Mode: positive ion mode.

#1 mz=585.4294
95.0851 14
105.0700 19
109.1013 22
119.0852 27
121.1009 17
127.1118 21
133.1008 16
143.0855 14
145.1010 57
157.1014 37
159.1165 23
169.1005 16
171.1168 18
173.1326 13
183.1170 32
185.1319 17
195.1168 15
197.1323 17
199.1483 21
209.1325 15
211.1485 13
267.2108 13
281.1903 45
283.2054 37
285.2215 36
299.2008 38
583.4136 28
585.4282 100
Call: Fragment formulas: 299.2008 C20H27O2+, 283.2054 C20H27O+, 281.1903 C20H25O+. Likely formula C40H56O3 ([M+H]+, ion C40H57O3+). Class: Prenol lipids. Estimated probability 0.74. Observed at 17.9 min.
Ranked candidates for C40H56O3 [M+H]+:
capsanthin, CC(C=CC=C(C)C=CC(=O)C1(C)CC(O)CC1(C)C)=CC=CC=C(C)C=CC=C(C)C=CC1=C(C)CC(O)CC1(C)C, p=0.15
Lutein 5,6-epoxide, CC(C=CC=C(C)C=CC1C(C)=CC(O)CC1(C)C)=CC=CC=C(C)C=CC=C(C)C=CC12OC1(C)CC(O)CC2(C)C, p=0.14
Flavoxanthin, CC(C=CC=C(C)C=CC1C(C)=CC(O)CC1(C)C)=CC=CC=C(C)C=CC=C(C)C1C=C2C(C)(C)CC(O)CC2(C)O1, p=0.04
something else, p=0.67

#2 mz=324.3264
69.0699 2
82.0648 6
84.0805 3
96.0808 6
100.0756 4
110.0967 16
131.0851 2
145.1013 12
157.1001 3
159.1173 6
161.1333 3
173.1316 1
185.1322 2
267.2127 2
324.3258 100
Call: Candidate ion formulas, none certain: C21H42NO+ (75% of fragment height). Top candidate: [M+H]+ of C21H41NO. Low-mass fragments fit 110.0967 C7H12N+, 96.0808 C6H10N+, 82.0648 C5H8N+. Observed at 18.1 min.

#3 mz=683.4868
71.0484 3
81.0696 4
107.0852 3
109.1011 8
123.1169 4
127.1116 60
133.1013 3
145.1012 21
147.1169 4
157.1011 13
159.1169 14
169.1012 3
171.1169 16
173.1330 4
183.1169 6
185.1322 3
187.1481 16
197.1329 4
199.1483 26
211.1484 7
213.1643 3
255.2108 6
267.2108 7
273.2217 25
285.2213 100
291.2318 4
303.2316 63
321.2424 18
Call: Candidate ion formulas, none certain: C42H67O7+ (98% of fragment height). Top candidate: [M+H]+ of C42H66O7. Low-mass fragments fit 109.1011 C8H13+. Observed at 17.9 min.

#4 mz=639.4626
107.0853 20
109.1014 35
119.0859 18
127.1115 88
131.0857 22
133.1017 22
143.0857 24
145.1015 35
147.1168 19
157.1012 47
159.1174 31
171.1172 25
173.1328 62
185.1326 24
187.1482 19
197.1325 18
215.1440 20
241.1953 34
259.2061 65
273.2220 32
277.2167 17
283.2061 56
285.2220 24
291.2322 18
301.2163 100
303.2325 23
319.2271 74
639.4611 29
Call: Low-mass fragments fit 119.0859 C9H11+, 109.1014 C8H13+, 107.0853 C8H11+. Observed at 17.9 min.

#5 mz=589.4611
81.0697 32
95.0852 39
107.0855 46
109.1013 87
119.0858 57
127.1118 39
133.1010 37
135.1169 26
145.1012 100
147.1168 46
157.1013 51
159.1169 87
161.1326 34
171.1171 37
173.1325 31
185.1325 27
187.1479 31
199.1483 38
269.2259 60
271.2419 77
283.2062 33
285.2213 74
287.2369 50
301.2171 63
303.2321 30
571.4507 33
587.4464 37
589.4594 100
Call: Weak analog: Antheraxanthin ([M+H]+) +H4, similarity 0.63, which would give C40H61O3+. Candidate ion formulas, none certain: C40H61O3+ (95% of fragment height). Under C40H61O3+: peaks explained: 271.2419 C20H31+, 109.1013 C8H13+. Neutral losses: H2O to 571.4507. Observed at 18.2 min.

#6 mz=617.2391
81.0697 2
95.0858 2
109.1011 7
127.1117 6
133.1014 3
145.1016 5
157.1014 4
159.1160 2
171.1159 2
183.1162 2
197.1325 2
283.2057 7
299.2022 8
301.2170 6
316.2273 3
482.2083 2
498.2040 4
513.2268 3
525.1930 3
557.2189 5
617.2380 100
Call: Neutral losses: C2H4O2 to 557.2189. Low-mass fragments fit 109.1011 C8H13+, 95.0858 C7H11+, 81.0697 C6H9+. Observed at 17.8 min.

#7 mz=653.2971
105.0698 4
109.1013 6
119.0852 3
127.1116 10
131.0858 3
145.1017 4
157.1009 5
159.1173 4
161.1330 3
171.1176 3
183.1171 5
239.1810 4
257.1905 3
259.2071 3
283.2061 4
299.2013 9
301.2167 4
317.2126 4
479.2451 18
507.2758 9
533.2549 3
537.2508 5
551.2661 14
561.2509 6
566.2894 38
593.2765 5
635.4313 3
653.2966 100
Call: Neutral losses: C2H4O2 to 593.2765. Low-mass fragments fit 119.0852 C9H11+, 109.1013 C8H13+, 105.0698 C8H9+. Observed at 18.2 min.

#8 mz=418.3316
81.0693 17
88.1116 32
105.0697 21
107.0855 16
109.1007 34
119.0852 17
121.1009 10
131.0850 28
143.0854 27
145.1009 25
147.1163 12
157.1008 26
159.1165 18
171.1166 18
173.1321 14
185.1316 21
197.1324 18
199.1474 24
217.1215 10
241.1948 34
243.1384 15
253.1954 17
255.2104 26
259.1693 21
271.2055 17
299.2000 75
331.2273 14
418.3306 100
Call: Candidate ion formulas, none certain: C26H44NO3+ (87% of fragment height). Under C26H44NO3+: fragment formulas: 255.2104 C19H27+, 241.1948 C18H25+, 109.1007 C8H13+, 88.1116 C5H14N+. Observed at 18.0 min.

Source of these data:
Organism or sample type: Dictyota pinnatifida
Mass spectrometer: impact II
Preparation in this study: Organic extracts (MeOH; BuOH and EtOAc fractions of Dichothrix) analyzed by LC-MS/MS on a Bruker impact II.
Title: Sea Urchin Feeding studies
Accession: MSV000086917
